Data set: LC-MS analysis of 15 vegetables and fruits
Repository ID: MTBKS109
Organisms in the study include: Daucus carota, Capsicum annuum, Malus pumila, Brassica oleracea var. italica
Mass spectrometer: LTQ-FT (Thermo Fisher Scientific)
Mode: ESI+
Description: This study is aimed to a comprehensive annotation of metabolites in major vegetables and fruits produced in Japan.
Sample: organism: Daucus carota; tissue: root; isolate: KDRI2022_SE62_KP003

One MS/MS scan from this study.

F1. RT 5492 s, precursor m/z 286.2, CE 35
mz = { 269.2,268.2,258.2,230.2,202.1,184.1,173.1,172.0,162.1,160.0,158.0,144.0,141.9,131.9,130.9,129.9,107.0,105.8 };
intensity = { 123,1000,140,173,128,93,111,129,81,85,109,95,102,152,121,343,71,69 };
Tentative composition C19H28NO+. The call may need more than this one scan.
